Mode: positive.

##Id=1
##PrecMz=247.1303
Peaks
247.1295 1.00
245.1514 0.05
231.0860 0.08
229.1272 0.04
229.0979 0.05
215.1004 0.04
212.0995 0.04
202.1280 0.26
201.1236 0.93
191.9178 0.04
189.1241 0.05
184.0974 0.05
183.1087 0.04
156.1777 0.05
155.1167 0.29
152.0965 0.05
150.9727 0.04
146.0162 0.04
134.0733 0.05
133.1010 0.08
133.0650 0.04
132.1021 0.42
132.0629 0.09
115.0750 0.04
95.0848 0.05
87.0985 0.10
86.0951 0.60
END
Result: Precursor loses CH2O2 to 201.1236. Fragments with one fitting formula: 133.1010 C10H13+, 132.1021 C6H14NO2+, 95.0848 C7H11+, 86.0951 C5H12N+. Elutes at 1.9 min.

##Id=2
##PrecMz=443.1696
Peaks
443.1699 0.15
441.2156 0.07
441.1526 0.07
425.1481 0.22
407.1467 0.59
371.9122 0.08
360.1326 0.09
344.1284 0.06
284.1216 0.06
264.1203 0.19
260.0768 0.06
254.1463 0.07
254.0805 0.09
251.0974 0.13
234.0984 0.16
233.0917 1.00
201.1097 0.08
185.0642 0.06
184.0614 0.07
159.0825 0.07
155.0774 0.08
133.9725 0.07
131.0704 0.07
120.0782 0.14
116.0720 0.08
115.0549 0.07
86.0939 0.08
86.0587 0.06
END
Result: Precursor loses 2 H2O to 407.1467. Fragments with one fitting formula: 131.0704 C6H11O3+, 86.0587 C4H8NO+. Elutes at 1.9 min.

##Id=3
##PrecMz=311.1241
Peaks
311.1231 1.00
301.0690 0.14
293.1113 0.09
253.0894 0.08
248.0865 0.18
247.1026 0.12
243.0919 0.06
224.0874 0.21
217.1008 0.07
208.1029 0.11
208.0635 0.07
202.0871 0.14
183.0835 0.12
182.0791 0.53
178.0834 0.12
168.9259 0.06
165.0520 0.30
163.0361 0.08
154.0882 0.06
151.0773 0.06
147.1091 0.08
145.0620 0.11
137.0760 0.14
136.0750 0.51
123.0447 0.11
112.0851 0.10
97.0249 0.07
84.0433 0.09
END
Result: Precursor loses H2O to 293.1113. Assigned ions: 136.0750 C8H10NO+, 84.0433 C4H6NO+. Ion formula C14H19N2O6+; adduct and structure open. Elutes at 2.0 min.

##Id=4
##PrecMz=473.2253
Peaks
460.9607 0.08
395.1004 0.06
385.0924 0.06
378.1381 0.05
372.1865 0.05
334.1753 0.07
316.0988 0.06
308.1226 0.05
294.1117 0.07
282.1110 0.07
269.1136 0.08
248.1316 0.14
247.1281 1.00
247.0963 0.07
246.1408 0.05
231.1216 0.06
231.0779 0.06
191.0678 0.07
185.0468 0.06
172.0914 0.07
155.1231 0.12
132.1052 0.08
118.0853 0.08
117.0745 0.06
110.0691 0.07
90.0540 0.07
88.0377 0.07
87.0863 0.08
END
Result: Fragments with one fitting formula: 118.0853 C5H12NO2+, 90.0540 C3H8NO2+. Elutes at 2.0 min.

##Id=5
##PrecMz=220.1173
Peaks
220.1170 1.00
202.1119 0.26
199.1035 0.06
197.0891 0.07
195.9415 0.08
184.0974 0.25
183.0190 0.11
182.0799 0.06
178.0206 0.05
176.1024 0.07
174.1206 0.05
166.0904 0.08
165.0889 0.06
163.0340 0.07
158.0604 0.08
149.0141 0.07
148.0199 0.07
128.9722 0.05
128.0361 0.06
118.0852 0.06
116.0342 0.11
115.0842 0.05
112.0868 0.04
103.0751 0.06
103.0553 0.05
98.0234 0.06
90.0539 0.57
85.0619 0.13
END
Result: Tentatively pantothenic acid, CC(C)(CO)C(O)C(=O)NCCC(=O)O (C9H17NO5, [M+H]+). Elutes at 2.0 min.

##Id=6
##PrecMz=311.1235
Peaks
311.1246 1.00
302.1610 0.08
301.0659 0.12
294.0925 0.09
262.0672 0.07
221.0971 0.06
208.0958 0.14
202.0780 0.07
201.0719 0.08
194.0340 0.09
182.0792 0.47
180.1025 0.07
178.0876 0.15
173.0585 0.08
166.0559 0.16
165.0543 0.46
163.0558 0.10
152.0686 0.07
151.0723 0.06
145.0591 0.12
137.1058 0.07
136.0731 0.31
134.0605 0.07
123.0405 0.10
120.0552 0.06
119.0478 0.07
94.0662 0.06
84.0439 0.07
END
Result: Precursor loses C5H7NO3 to 182.0792. Fragments with one fitting formula: 145.0591 C5H9N2O3+, 137.1058 C8H13N2+, 84.0439 C4H6NO+. Elutes at 2.0 min.

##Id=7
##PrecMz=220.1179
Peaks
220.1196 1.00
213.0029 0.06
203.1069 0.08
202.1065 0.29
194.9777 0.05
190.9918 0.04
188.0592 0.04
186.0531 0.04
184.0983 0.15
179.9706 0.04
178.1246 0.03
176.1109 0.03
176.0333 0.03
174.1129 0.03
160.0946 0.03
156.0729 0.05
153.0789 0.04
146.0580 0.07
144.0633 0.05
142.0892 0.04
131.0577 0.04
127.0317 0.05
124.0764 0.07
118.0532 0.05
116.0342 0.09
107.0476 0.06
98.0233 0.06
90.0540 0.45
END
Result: Precursor loses H2O to 202.1065. Fragments with one fitting formula: 116.0342 C4H6NO3+, 90.0540 C3H8NO2+. Elutes at 2.1 min.

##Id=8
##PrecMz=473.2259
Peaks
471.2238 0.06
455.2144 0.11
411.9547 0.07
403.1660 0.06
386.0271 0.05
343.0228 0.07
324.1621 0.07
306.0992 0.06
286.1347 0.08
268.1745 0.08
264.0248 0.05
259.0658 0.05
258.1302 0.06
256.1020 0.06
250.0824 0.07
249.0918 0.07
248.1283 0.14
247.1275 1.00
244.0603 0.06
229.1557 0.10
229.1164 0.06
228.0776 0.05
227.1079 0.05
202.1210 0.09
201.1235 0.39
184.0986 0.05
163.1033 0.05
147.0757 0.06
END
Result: Precursor loses H2O to 455.2144. Fragments with one fitting formula: 147.0757 C5H11N2O3+. Formula candidates: C23H34N2NaO7+ (score 0.20, explains 81%). Elutes at 2.1 min.

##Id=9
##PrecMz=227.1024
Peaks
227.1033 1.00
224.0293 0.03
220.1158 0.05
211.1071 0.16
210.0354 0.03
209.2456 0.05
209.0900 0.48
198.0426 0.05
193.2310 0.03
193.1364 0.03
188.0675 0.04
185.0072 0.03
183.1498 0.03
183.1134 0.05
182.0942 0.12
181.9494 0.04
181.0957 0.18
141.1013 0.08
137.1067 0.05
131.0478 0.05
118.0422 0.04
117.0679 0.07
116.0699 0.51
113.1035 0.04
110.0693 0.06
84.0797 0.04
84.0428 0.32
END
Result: Precursor loses H2O to 209.0900, CH2O2 to 181.0957, C3H2O3 to 141.1013. Fragments with one fitting formula: 137.1067 C8H13N2+, 116.0699 C5H10NO2+, 84.0797 C5H10N+. Elutes at 2.1 min.

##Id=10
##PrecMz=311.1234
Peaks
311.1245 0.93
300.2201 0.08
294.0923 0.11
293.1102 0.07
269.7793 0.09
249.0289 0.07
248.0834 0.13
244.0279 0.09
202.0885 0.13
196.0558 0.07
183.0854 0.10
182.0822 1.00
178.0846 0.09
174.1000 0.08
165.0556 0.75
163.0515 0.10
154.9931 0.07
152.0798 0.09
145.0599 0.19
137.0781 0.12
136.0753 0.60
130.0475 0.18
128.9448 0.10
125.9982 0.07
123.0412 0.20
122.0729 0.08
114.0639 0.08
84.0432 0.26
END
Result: Fragments with one fitting formula: 145.0599 C5H9N2O3+, 136.0753 C8H10NO+, 84.0432 C4H6NO+. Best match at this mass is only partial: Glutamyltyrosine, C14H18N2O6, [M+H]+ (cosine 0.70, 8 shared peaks). Elutes at 2.1 min.

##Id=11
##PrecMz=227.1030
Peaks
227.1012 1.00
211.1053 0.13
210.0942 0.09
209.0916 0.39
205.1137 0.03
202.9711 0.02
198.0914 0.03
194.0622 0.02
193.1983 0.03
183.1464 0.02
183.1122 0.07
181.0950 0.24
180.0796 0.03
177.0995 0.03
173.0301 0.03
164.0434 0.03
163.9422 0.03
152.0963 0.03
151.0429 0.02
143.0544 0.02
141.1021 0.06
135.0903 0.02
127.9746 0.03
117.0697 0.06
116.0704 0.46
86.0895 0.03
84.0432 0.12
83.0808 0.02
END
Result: Precursor loses H2O to 209.0916, CO2 to 183.1122, C3H2O3 to 141.1021. Tentatively Cyclo(Pro-Glu), O=C(O)CCC1NC(=O)C2CCCN2C1=O or a related isomer (C10H14N2O4, [M+H]+). Class: Carboxylic acids and derivatives. This scan alone may not settle the call. Elutes at 2.1 min.
Structure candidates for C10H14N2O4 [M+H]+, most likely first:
Cyclo(Pro-Glu), O=C(O)CCC1NC(=O)C2CCCN2C1=O: 0.58
PyroGlu-Pro, O=C1CCC(C(=O)N2CCCC2C(=O)O)N1: 0.03
something else: 0.39

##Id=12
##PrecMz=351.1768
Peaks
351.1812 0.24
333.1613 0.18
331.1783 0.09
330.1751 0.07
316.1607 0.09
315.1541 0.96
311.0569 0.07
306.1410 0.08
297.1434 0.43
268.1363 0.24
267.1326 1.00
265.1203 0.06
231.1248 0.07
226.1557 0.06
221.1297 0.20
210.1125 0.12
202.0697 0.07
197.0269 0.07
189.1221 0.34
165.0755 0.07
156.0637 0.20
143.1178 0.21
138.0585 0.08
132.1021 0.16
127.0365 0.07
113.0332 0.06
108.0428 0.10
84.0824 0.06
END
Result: Precursor loses 2 H2O to 315.1541, 3 H2O to 297.1434, C6H10O5 to 189.1221. Ion C14H27N2O8+, likely [M+H]+ of C14H26N2O8; structure open. This scan alone may not settle the call. Elutes at 2.1 min.

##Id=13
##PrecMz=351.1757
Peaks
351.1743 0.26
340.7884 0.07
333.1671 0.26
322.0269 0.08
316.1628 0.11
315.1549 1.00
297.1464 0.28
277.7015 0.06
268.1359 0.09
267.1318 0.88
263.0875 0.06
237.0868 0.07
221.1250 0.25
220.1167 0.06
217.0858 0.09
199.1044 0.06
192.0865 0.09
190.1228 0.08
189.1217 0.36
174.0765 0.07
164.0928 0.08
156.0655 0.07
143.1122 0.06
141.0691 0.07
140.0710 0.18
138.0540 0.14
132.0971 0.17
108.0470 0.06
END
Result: Precursor loses C6H10O5 to 189.1217. Ion C14H27N2O8+, likely [M+H]+ of C14H26N2O8; structure open. Elutes at 2.2 min.

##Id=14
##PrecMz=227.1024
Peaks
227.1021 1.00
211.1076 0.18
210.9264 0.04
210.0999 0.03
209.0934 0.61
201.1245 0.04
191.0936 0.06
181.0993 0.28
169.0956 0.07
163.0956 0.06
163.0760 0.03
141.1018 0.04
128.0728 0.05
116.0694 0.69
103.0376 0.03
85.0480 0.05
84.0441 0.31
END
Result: Ion formula C10H15N2O4+; adduct and structure open. This scan alone may not settle the call. Elutes at 2.2 min.

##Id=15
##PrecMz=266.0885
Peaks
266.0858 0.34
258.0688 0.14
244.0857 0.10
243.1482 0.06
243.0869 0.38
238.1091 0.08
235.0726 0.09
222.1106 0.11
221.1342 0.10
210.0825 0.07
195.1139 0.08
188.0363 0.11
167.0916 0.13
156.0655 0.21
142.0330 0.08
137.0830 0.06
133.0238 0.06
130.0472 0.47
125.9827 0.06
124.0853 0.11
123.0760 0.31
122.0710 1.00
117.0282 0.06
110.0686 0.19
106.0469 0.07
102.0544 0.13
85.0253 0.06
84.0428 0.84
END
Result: Fragments with one fitting formula: 156.0655 C7H10NO3+, 102.0544 C4H8NO2+. Elutes at 2.2 min.

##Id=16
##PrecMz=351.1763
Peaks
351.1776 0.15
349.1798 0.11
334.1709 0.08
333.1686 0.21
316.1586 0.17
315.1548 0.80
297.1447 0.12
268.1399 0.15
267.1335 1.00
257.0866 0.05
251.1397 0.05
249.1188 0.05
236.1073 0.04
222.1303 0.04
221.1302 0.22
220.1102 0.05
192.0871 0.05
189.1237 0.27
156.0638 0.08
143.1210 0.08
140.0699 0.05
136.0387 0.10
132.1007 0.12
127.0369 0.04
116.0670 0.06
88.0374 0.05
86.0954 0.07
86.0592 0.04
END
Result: Precursor loses 2 H2O to 315.1548, 3 H2O to 297.1447, C6H10O5 to 189.1237. Ion C14H27N2O8+, likely [M+H]+ of C14H26N2O8; structure open. This scan alone may not settle the call. Elutes at 2.2 min.

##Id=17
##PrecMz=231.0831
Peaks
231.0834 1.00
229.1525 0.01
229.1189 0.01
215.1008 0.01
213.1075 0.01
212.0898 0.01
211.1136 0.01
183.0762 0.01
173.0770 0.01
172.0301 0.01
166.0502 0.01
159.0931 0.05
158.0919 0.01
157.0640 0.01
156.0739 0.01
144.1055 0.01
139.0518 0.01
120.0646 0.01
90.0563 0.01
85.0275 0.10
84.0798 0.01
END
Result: Fragments with one fitting formula: 120.0646 C4H10NO3+, 84.0798 C5H10N+. Elutes at 2.2 min.

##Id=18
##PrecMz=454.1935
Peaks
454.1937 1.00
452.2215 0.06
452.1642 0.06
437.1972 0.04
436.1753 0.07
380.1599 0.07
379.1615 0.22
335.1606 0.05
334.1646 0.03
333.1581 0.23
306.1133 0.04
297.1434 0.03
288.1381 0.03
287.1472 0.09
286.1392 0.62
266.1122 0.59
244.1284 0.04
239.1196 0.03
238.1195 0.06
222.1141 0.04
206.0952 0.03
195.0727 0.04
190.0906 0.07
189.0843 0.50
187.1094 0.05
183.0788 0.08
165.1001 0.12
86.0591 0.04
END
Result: Precursor loses C2H5NO2 to 379.1615. Tentative composition C19H28N5O8+. This ion alone may not settle the call. Elutes at 2.2 min.

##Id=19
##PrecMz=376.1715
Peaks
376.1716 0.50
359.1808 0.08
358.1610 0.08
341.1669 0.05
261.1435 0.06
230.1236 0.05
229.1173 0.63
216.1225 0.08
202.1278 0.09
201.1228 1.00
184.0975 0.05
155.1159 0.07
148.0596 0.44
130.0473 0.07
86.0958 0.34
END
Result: Fragments: 229.1173 C10H17N2O4+, 201.1228 C9H17N2O3+, 148.0596 C5H10NO4+, 86.0958 C5H12N+. Tentatively Asp-Leu-Glu, CC(C)CC(NC(=O)C(N)CC(=O)O)C(=O)NC(CCC(=O)O)C(=O)O or a related isomer (C15H25N3O8, [M+H]+). Elutes at 2.2 min.
Structure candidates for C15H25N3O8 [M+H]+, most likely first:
Asp-Ile-Glu, CCC(C)C(NC(=O)C(N)CC(=O)O)C(=O)NC(CCC(=O)O)C(=O)O: 0.11
Asp-Leu-Glu, CC(C)CC(NC(=O)C(N)CC(=O)O)C(=O)NC(CCC(=O)O)C(=O)O: 0.09
CC(C)CC(NC(=O)CC(N)C(=O)O)C(=O)NC(CCC(=O)O)C(=O)O (in silico): 0.04
something else: 0.76

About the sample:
Organism: Homo sapiens
MS platform: maXis impact HD
Extract: 90% ethanol-water
Method: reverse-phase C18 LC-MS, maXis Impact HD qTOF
Material: stool (fecal swab)
Dataset: American Gut Phase 1 - Metabolomics
Keywords: human, stool, fecal, metabolome
